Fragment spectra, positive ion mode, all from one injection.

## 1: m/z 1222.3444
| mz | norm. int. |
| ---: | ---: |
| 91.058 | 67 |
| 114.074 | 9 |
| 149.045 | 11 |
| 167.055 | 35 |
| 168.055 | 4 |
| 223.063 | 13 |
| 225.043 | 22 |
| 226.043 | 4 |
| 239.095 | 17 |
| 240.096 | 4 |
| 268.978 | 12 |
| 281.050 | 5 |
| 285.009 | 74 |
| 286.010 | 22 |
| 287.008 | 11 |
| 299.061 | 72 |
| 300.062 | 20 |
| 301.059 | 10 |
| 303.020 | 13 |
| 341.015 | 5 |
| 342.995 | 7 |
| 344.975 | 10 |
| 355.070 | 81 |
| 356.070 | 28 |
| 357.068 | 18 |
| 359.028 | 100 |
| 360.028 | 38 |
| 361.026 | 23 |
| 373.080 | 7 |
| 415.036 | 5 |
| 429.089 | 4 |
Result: Reads as siloxane background ion. (p = 0.95). Retention time: 1472 s.

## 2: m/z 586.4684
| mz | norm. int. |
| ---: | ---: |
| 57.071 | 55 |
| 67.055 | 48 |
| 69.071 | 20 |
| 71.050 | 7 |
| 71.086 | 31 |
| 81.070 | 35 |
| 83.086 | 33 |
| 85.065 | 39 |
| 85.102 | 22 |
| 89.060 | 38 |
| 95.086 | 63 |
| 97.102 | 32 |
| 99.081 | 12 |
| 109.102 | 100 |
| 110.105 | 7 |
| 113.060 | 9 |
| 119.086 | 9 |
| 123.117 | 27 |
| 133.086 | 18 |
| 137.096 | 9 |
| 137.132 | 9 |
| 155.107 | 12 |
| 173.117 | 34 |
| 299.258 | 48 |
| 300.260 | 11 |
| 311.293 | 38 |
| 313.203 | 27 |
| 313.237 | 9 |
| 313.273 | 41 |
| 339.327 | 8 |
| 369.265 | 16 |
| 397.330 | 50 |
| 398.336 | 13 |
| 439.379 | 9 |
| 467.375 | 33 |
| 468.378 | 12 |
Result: Ion formula probably C33H64NO7+. Retention time: 1474 s.
Annotated peaks: 467.375: C28H51O5+; 439.379: C27H51O4+; 369.265: C21H37O5+; 339.327: C22H43O2+; 313.237: C18H33O4+; 313.203: C17H29O5+; 299.258: C18H35O3+; 173.117: C9H17O3+; 155.107: C9H15O2+; 137.132: C10H17+; 137.096: C9H13O+; 123.117: C9H15+; 119.086: C9H11+; 113.060: C6H9O2+; 109.102: C8H13+; 99.081: C6H11O+; 97.102: C7H13+; 95.086: C7H11+; 85.102: C6H13+; 85.065: C5H9O+; 83.086: C6H11+; 81.070: C6H9+; 71.086: C5H11+; 71.050: C4H7O+; 69.071: C5H9+; 67.055: C5H7+; 57.071: C4H9+

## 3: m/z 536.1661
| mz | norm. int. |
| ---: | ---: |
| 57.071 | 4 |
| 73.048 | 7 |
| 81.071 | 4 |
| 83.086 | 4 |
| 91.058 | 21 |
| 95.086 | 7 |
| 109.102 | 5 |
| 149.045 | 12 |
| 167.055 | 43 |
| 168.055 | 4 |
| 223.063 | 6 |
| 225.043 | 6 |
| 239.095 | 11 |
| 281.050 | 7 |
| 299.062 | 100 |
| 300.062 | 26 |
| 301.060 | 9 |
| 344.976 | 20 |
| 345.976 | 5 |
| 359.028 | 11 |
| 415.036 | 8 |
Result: Reads as siloxane background ion. (p = 0.95). Retention time: 1478 s.

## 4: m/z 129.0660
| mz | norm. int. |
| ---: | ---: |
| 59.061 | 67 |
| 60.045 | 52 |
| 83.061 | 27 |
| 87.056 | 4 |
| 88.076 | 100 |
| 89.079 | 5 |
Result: Ion formula C5H9N2O2+; adduct and structure open. (p = 0.99). Retention time: 1479 s.
Annotated peaks: 87.056: C3H7N2O+ (loss of C2H2O); 83.061: C4H7N2+ (loss of CH2O2); 60.045: C2H6NO+ (loss of C3H3NO); 59.061: C2H7N2+ (loss of C3H2O2)

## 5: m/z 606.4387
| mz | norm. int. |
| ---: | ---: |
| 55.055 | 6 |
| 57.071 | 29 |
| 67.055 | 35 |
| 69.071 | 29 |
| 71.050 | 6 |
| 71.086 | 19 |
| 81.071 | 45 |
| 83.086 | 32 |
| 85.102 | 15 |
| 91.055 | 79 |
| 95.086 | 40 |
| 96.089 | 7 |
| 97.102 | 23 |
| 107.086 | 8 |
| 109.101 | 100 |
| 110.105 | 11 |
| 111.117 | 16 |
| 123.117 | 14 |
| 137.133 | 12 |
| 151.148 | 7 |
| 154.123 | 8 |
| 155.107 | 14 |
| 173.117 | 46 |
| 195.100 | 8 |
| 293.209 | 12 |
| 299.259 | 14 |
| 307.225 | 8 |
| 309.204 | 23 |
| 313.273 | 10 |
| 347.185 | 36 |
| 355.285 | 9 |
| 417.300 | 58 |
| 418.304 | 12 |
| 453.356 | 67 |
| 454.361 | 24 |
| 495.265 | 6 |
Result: Fragments with one fitting formula: 173.117 C9H17O3+, 155.107 C9H15O2+, 154.123 C9H16NO+, 137.133 C10H17+, 123.117 C9H15+, 111.117 C8H15+, 109.101 C8H13+, 107.086 C8H11+, 97.102 C7H13+, 95.086 C7H11+, 91.055 C7H7+, 85.102 C6H13+, 83.086 C6H11+, 71.050 C4H7O+. Commonly read as 91.055 (benzyl or tropylium), though other structures fit. No confident formula. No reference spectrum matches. Retention time: 1481 s.

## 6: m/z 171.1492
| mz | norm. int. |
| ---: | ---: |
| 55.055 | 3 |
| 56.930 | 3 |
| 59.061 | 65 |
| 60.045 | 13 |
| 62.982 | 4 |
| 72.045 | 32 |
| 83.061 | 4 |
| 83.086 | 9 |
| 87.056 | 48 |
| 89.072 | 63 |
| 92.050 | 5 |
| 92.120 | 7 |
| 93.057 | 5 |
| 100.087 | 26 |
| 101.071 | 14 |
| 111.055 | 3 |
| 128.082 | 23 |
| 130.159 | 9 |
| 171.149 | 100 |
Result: C9H19N2O+; most likely C9H18N2O as [M+H]+. No structure assigned. (p = 0.87). Retention time: 1482 s.
Annotated peaks: 171.149: C9H19N2O+ (precursor); 101.071: C4H9N2O+ (loss of C5H10); 92.050: C6H6N+ (loss of C3H13NO); 89.072: C3H9N2O+ (loss of C6H10); 87.056: C3H7N2O+ (loss of C6H12); 83.086: C6H11+ (loss of C3H8N2O); 83.061: C4H7N2+ (loss of C5H12O); 72.045: C3H6NO+ (loss of C6H13N); 60.045: C2H6NO+; 59.061: C2H7N2+; 55.055: C4H7+

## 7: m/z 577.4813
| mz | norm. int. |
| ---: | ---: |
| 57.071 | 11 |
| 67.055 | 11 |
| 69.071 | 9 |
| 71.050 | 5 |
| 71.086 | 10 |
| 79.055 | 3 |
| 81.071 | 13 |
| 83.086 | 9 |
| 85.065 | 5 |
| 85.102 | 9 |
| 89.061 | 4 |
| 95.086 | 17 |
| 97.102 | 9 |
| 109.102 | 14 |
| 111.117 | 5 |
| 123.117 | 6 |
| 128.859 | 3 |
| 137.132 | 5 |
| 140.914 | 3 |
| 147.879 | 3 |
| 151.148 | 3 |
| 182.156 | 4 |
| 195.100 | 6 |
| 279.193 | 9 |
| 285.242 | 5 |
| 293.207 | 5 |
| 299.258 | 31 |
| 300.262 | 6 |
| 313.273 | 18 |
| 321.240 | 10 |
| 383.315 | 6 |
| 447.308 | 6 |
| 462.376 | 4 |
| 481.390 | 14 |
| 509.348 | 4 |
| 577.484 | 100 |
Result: Ion formula probably C34H66NaO5+. Retention time: 1485 s.
Annotated peaks: 577.484: C34H66NaO5+ (precursor); 383.315: C23H43O4+; 321.240: C18H34NaO3+; 313.273: C19H37O3+; 299.258: C18H35O3+; 279.193: C15H28NaO3+; 195.100: C9H16NaO3+; 151.148: C11H19+; 137.132: C10H17+; 123.117: C9H15+; 111.117: C8H15+; 109.102: C8H13+; 97.102: C7H13+; 95.086: C7H11+; 85.102: C6H13+; 85.065: C5H9O+; 83.086: C6H11+; 81.071: C6H9+; 79.055: C6H7+; 71.086: C5H11+; 71.050: C4H7O+; 69.071: C5H9+; 67.055: C5H7+; 57.071: C4H9+

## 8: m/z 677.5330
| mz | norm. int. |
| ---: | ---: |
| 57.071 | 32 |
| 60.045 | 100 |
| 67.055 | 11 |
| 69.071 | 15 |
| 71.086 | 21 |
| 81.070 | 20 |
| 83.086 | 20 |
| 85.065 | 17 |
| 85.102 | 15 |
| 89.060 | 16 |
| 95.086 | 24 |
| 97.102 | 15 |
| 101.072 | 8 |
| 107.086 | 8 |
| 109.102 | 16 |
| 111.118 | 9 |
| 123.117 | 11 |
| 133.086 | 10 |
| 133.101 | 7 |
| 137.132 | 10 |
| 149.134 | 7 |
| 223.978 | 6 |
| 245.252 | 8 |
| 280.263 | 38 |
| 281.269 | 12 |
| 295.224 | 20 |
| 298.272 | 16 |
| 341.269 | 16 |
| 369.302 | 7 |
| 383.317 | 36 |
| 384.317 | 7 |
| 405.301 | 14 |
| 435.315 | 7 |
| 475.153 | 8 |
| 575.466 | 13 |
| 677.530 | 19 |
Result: Fragments with one fitting formula: 133.101 C10H13+, 133.086 C6H13O3+, 123.117 C9H15+, 109.102 C8H13+, 107.086 C8H11+, 101.072 C4H9N2O+, 97.102 C7H13+, 95.086 C7H11+, 85.102 C6H13+, 85.065 C5H9O+, 83.086 C6H11+, 81.070 C6H9+. No confident formula. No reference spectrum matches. Retention time: 1486 s.

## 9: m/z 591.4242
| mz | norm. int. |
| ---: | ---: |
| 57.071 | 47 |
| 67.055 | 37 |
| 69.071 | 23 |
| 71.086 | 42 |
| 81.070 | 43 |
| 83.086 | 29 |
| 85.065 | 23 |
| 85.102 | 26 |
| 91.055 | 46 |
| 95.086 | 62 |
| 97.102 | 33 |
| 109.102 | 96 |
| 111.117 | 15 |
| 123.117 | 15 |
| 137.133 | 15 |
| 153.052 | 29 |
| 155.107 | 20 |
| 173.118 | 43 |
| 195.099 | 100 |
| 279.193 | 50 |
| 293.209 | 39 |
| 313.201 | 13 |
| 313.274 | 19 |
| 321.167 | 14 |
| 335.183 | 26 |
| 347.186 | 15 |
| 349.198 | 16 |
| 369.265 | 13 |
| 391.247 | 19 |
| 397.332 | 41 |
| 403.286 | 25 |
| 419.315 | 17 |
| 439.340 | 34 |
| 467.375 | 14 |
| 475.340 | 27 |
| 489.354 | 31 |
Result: Ion formula probably C33H60NaO7+. Retention time: 1487 s.
Annotated peaks: 475.340: C27H48NaO5+; 467.375: C28H51O5+; 439.340: C24H48NaO5+; 419.315: C24H44NaO4+; 397.332: C24H45O4+; 391.247: C21H36NaO5+; 369.265: C21H37O5+; 335.183: C17H28NaO5+; 321.167: C16H26NaO5+; 313.274: C19H37O3+; 313.201: C17H29O5+; 293.209: C16H30NaO3+; 279.193: C15H28NaO3+; 195.099: C9H16NaO3+; 173.118: C9H17O3+; 155.107: C9H15O2+; 153.052: C6H10NaO3+; 137.133: C10H17+; 123.117: C9H15+; 111.117: C8H15+; 109.102: C8H13+; 97.102: C7H13+; 95.086: C7H11+; 91.055: C7H7+; 85.102: C6H13+; 85.065: C5H9O+; 83.086: C6H11+; 81.070: C6H9+; 71.086: C5H11+; 69.071: C5H9+; 67.055: C5H7+; 57.071: C4H9+

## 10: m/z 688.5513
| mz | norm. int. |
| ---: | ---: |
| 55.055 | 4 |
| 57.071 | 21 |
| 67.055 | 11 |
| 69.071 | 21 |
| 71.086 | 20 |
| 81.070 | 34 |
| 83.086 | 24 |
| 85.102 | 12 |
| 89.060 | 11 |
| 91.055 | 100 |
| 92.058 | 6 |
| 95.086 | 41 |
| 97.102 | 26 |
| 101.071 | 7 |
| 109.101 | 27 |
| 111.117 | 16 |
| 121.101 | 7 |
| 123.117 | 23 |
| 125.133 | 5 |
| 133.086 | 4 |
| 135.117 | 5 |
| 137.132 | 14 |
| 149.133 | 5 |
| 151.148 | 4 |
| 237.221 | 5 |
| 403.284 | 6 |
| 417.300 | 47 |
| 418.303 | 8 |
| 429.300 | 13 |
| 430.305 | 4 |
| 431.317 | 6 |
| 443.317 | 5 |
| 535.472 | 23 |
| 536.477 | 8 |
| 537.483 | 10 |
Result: C42H74NO6+; most likely C42H70O6 as [M+NH4]+. No structure assigned. (p = 0.76). Retention time: 1488 s.
Annotated peaks: 443.317: C28H43O4+; 431.317: C27H43O4+; 429.300: C27H41O4+; 417.300: C26H41O4+; 403.284: C25H39O4+; 237.221: C16H29O+; 151.148: C11H19+; 149.133: C11H17+; 137.132: C10H17+; 135.117: C10H15+; 125.133: C9H17+; 123.117: C9H15+; 121.101: C9H13+; 111.117: C8H15+; 109.101: C8H13+; 97.102: C7H13+; 95.086: C7H11+; 91.055: C7H7+; 85.102: C6H13+; 83.086: C6H11+; 81.070: C6H9+; 71.086: C5H11+; 69.071: C5H9+; 67.055: C5H7+; 57.071: C4H9+; 55.055: C4H7+

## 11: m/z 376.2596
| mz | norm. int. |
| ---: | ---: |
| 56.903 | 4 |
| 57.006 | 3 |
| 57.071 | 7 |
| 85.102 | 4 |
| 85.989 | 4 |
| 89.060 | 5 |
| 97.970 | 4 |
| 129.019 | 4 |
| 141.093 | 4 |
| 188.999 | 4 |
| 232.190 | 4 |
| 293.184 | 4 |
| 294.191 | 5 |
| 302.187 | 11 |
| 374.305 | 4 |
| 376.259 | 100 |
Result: Ion formula probably C21H34N3O3+. This spectrum alone may not be enough to confirm it. Retention time: 1488 s.

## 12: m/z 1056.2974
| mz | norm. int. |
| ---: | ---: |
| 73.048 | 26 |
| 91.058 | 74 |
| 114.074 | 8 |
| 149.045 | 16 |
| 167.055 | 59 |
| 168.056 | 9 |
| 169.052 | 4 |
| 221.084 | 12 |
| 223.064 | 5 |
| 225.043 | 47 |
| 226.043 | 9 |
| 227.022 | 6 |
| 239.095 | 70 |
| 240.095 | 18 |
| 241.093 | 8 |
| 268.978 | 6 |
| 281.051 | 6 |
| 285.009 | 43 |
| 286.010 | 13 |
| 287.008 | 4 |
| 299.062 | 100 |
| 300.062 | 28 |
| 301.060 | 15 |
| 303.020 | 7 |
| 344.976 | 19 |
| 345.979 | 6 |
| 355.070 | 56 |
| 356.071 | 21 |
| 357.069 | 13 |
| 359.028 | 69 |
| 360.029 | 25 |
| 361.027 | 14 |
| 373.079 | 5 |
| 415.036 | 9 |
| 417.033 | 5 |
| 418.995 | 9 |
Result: Reads as siloxane background ion. (p = 0.95). Retention time: 1489 s.

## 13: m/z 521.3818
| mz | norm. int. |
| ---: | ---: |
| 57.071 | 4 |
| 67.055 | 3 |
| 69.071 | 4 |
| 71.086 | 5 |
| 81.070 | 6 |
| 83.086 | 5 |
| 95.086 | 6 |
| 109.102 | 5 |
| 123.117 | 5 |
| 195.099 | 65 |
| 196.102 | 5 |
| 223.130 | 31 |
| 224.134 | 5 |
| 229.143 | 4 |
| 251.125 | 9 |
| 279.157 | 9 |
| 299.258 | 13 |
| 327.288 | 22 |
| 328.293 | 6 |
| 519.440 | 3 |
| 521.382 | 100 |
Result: Fragments with one fitting formula: 123.117 C9H15+, 109.102 C8H13+, 95.086 C7H11+, 81.070 C6H9+, 71.086 C5H11+. No confident formula. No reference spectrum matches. Retention time: 1490 s.

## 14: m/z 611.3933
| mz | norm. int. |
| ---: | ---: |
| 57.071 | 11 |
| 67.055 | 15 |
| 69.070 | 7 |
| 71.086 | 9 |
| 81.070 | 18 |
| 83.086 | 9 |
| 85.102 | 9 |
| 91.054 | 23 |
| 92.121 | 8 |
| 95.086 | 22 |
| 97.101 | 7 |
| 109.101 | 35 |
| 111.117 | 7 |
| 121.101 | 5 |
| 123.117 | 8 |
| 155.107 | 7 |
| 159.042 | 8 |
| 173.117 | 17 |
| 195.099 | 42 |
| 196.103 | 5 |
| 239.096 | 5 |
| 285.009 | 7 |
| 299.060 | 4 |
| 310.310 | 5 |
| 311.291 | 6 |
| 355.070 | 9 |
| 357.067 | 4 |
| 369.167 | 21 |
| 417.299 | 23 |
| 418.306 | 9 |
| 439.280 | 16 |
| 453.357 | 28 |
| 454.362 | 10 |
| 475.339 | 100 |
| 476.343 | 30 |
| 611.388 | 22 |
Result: Fragments with one fitting formula: 155.107 C9H15O2+, 123.117 C9H15+, 111.117 C8H15+, 109.101 C8H13+, 97.101 C7H13+, 95.086 C7H11+, 85.102 C6H13+, 83.086 C6H11+, 81.070 C6H9+, 69.070 C5H9+. No confident formula. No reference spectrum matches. Retention time: 1490 s.

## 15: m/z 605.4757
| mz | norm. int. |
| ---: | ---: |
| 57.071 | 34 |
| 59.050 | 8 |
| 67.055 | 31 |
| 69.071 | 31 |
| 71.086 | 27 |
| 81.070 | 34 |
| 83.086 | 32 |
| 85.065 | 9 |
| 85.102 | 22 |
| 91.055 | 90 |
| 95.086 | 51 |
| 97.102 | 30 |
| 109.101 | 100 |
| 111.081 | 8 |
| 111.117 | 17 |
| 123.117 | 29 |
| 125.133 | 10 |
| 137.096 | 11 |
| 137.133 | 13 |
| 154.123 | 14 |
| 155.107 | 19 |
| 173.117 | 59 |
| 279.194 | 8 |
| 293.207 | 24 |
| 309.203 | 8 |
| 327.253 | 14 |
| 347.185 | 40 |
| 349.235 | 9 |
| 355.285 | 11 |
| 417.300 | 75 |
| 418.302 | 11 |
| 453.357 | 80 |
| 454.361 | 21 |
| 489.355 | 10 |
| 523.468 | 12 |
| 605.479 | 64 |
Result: Fragments with one fitting formula: 155.107 C9H15O2+, 154.123 C9H16NO+, 137.133 C10H17+, 137.096 C9H13O+, 125.133 C9H17+, 123.117 C9H15+, 111.117 C8H15+, 111.081 C7H11O+, 109.101 C8H13+, 97.102 C7H13+, 95.086 C7H11+, 91.055 C7H7+, 85.102 C6H13+, 85.065 C5H9O+, 83.086 C6H11+, 81.070 C6H9+. Commonly read as 91.055 (benzyl or tropylium), though other structures fit. No confident formula. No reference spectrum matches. Retention time: 1490 s.

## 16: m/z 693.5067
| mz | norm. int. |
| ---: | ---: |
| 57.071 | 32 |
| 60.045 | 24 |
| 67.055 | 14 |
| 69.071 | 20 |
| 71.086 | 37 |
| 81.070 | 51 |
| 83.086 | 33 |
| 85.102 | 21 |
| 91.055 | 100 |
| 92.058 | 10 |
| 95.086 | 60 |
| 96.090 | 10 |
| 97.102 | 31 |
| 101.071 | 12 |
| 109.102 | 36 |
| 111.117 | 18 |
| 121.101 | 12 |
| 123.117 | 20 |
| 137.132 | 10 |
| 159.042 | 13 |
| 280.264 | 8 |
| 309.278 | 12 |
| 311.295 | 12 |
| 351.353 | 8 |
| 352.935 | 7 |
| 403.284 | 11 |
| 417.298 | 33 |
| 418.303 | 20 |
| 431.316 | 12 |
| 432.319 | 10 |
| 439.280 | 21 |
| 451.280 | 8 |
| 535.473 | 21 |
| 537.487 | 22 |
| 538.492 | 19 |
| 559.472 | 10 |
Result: Ion formula probably C42H70NaO6+. This ion alone may not settle the call. (p = 0.73). Retention time: 1491 s.
Annotated peaks: 535.473: C34H63O4+; 431.316: C27H43O4+; 417.298: C24H42NaO4+; 403.284: C25H39O4+; 311.295: C20H39O2+; 309.278: C18H38NaO2+; 159.042: C8H8NaO2+; 137.132: C10H17+; 123.117: C9H15+; 121.101: C9H13+; 111.117: C8H15+; 109.102: C8H13+; 97.102: C7H13+; 95.086: C7H11+; 91.055: C7H7+; 85.102: C6H13+; 83.086: C6H11+; 81.070: C6H9+; 71.086: C5H11+; 69.071: C5H9+; 67.055: C5H7+; 57.071: C4H9+

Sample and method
Sample origin: Streptomyces nojiriensis
Acquired on: Q Exactive HF
Study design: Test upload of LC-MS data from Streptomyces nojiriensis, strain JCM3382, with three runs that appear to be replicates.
Sample metadata: strain: JCM3382
Title: Test upload 20210730 test Data set
Keywords: none
